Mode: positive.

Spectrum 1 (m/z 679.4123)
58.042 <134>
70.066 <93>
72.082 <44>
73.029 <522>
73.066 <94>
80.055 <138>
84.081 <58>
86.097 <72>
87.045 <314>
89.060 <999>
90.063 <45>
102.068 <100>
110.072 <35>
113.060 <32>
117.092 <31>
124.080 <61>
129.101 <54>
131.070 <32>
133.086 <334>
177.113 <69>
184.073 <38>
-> [M+H]+ of C30H62O16, probably HO-PEG15-OH, OCCOCCOCCOCCOCCOCCOCCOCCOCCOCCOCCOCCOCCOCCOCCO.
Chance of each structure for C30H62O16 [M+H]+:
79% HO-PEG15-OH, OCCOCCOCCOCCOCCOCCOCCOCCOCCOCCOCCOCCOCCOCCOCCO
21% something else
Assigned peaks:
177.113: C8H17O4+ from *CCOCCOCCOCCO
133.086: C6H13O3+ from *CCOCCOCCO
89.060: C4H9O2+ from *CCOCCO
87.045: C4H7O2+
73.066: C4H9O+
73.029: C3H5O2+

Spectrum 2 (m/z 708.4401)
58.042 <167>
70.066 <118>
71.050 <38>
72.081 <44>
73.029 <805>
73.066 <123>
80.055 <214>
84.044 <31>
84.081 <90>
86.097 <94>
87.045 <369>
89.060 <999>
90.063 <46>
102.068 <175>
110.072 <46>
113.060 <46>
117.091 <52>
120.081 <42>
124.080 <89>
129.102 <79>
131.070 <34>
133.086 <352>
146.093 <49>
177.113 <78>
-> Small ions: 117.091 C6H13O2+, 89.060 C4H9O2+, 87.045 C4H7O2+, 86.097 C5H12N+, 84.081 C5H10N+, 73.066 C4H9O+, 73.029 C3H5O2+, 70.066 C4H8N+.

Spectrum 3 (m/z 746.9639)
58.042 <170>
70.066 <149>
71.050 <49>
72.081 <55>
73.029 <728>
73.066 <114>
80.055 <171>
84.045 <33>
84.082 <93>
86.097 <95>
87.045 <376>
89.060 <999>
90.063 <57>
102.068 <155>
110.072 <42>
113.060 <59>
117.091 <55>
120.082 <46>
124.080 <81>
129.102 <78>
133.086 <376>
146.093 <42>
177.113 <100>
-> Small ions: 117.091 C6H13O2+, 89.060 C4H9O2+, 87.045 C4H7O2+, 86.097 C5H12N+, 84.082 C5H10N+, 73.066 C4H9O+, 73.029 C3H5O2+, 72.081 C4H10N+, 70.066 C4H8N+.

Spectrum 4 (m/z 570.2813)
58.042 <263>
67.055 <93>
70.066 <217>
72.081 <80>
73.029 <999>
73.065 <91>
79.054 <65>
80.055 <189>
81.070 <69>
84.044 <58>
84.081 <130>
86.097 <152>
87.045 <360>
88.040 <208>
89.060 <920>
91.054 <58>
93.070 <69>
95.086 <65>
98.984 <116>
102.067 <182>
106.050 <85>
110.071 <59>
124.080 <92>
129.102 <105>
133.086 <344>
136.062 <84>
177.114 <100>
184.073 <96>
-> Tentatively the lipid LPS 22:6 (C28H44NO9P, [M+H]+). A better scan would help confirm this.
Assigned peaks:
184.073: C5H15NO4P+
133.086: C6H13O3+
106.050: C3H8NO3+
98.984: H4O4P+
95.086: C7H11+
93.070: C7H9+
91.054: C7H7+
89.060: C4H9O2+
88.040: C3H6NO2+
87.045: C4H7O2+
86.097: C5H12N+
84.081: C5H10N+
84.044: C4H6NO+
81.070: C6H9+
79.054: C6H7+
73.065: C4H9O+
73.029: C3H5O2+
72.081: C4H10N+
70.066: C4H8N+
67.055: C5H7+

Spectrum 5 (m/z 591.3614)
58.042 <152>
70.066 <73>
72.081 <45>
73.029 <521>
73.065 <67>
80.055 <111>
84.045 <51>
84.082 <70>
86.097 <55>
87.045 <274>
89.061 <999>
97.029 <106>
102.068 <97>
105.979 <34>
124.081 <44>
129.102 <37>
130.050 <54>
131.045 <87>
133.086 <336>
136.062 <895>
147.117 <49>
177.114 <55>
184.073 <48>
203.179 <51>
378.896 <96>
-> Small ions: 136.062 C5H6N5+, 130.050 C5H8NO3+, 97.029 C5H5O2+, 89.061 C4H9O2+, 87.045 C4H7O2+, 86.097 C5H12N+, 84.082 C5H10N+, 84.045 C4H6NO+, 73.065 C4H9O+, 73.029 C3H5O2+, 70.066 C4H8N+.

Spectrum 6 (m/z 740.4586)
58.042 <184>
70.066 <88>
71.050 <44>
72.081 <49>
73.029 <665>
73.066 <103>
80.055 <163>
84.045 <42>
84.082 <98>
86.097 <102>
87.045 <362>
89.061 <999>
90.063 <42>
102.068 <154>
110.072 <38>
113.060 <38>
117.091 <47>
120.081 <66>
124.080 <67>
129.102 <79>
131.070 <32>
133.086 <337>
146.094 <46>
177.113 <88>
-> Small ions: 120.081 C8H10N+, 89.061 C4H9O2+, 87.045 C4H7O2+, 86.097 C5H12N+, 84.082 C5H10N+, 73.066 C4H9O+, 73.029 C3H5O2+, 70.066 C4H8N+. Formula candidates: C39H66NO12+ 0.17.

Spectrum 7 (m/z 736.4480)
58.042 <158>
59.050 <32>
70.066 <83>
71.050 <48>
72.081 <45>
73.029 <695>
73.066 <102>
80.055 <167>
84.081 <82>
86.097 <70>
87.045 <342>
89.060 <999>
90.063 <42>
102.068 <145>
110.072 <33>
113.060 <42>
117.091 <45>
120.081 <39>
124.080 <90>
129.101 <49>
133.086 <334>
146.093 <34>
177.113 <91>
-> Small ions: 89.060 C4H9O2+, 87.045 C4H7O2+, 86.097 C5H12N+, 84.081 C5H10N+, 73.066 C4H9O+, 73.029 C3H5O2+, 70.066 C4H8N+. Formula candidates: C36H66NO14+ 0.38.

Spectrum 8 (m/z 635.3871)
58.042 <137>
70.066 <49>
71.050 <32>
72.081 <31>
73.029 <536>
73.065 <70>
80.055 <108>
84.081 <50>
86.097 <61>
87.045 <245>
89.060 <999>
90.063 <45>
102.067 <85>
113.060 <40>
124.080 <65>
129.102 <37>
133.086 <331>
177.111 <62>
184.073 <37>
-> [M+H]+ of C28H58O15, probably HO-PEG14-OH, OCCOCCOCCOCCOCCOCCOCCOCCOCCOCCOCCOCCOCCOCCO. Class: Organooxygen compounds.
Chance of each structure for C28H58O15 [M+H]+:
75% HO-PEG14-OH, OCCOCCOCCOCCOCCOCCOCCOCCOCCOCCOCCOCCOCCOCCO
25% something else
Assigned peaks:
133.086: C6H13O3+ from *CCOCCOCCO
89.060: C4H9O2+ from *CCOCCO
87.045: C4H7O2+
73.065: C4H9O+
73.029: C3H5O2+

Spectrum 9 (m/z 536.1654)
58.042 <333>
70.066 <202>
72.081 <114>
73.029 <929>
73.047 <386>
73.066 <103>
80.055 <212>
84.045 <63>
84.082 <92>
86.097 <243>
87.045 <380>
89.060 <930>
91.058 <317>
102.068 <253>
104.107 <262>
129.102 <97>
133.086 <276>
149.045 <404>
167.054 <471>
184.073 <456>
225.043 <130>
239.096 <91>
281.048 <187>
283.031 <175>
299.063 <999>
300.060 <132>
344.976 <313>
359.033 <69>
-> Small ions: 149.045 C5H9O5+, 104.107 C5H14NO+, 89.060 C4H9O2+, 87.045 C4H7O2+, 86.097 C5H12N+, 84.082 C5H10N+, 84.045 C4H6NO+, 73.066 C4H9O+, 73.029 C3H5O2+, 72.081 C4H10N+, 70.066 C4H8N+.

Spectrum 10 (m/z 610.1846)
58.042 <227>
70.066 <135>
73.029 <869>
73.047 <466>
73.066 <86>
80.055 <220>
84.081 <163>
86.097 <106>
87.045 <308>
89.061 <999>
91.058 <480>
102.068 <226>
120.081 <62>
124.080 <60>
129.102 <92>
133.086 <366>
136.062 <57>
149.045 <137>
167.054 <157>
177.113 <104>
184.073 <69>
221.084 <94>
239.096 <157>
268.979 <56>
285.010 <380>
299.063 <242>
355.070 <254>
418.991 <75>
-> Small ions: 149.045 C5H9O5+, 136.062 C5H6N5+, 120.081 C8H10N+, 89.061 C4H9O2+, 87.045 C4H7O2+, 86.097 C5H12N+, 84.081 C5H10N+, 73.066 C4H9O+, 73.029 C3H5O2+, 70.066 C4H8N+.

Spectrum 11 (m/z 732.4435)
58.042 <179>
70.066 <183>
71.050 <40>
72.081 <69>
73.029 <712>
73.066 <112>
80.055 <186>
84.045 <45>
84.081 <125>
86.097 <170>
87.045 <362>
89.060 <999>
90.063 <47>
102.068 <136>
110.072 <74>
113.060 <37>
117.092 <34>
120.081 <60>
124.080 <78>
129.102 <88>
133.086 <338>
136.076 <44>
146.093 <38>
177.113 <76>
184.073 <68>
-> Small ions: 120.081 C8H10N+, 110.072 C5H8N3+, 89.060 C4H9O2+, 87.045 C4H7O2+, 86.097 C5H12N+, 84.081 C5H10N+, 73.066 C4H9O+, 73.029 C3H5O2+, 72.081 C4H10N+, 70.066 C4H8N+.

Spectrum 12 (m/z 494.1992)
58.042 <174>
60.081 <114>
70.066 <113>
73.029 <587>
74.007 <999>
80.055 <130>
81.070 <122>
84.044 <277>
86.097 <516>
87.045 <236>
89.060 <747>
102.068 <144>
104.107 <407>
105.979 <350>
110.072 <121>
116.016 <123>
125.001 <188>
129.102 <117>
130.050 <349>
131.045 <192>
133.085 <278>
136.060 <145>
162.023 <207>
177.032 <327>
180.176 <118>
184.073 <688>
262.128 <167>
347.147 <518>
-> Small ions: 130.050 C5H8NO3+, 110.072 C5H8N3+, 104.107 C5H14NO+, 89.060 C4H9O2+, 87.045 C4H7O2+, 86.097 C5H12N+, 84.044 C4H6NO+, 81.070 C6H9+, 73.029 C3H5O2+, 70.066 C4H8N+, 60.081 C3H10N+.

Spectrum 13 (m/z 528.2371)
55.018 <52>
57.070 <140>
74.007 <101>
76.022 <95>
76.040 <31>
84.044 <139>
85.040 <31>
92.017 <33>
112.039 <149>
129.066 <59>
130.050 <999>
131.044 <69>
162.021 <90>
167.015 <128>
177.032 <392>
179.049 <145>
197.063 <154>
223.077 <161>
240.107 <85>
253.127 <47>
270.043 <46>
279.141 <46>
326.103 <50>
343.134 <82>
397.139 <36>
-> [M+H]+ of C24H37N3O8S; a weak lead is CC(C)(C)c1cc(C(C)(C)C)c(SCC(NC(=O)CCC(N)C(=O)O)C(=O)NCC(=O)O)c(O)c1O or something close to it. Class: Carboxylic acids and derivatives.
Assigned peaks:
343.134: C15H23N2O5S+ loss of C9H15NO3
326.103: C10H20N3O7S+
253.127: C14H21O2S+
240.107: C12H18NO2S+
223.077: C15H11O2+
197.063: C10H13O2S+
167.015: C6H5N3OS+•
130.050: C5H8NO3+
129.066: C5H9N2O2+
112.039: C5H6NO2+
84.044: C4H6NO+
76.022: C2H6NS+
74.007: C2H4NS+
57.070: C4H9+
55.018: C3H3O+

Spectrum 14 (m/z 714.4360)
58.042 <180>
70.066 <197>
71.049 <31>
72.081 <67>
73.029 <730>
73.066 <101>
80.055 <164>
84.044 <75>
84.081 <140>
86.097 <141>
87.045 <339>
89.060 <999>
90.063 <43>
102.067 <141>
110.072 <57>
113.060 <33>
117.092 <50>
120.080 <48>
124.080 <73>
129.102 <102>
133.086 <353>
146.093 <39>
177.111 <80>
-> Small ions: 110.072 C5H8N3+, 89.060 C4H9O2+, 87.045 C4H7O2+, 86.097 C5H12N+, 84.081 C5H10N+, 84.044 C4H6NO+, 73.066 C4H9O+, 73.029 C3H5O2+, 72.081 C4H10N+, 70.066 C4H8N+.

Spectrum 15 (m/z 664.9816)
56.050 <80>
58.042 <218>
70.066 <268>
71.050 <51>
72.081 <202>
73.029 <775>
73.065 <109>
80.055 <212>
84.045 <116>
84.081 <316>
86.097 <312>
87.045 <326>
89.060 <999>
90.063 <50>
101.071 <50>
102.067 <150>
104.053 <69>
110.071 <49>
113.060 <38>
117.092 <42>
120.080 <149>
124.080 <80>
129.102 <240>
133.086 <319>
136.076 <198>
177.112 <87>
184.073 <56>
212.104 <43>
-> Small ions: 133.086 C6H13O3+, 89.060 C4H9O2+, 87.045 C4H7O2+, 86.097 C5H12N+, 84.081 C5H10N+, 84.045 C4H6NO+, 73.065 C4H9O+, 73.029 C3H5O2+, 72.081 C4H10N+, 71.050 C4H7O+, 70.066 C4H8N+, 56.050 C3H6N+.

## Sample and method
Species named by the depositors: Rattus norvegicus
Acquired on: Thermo Q Exactive HF-X Orbitrap
Method: positive ion mode, reversed phase HSS T3
This injection: material: Rat H9C2 cell line; chromatography: Reversed phase; ACQUITY UPLC HSS T3 (100 x 2.1mm,1.8um)
Dataset: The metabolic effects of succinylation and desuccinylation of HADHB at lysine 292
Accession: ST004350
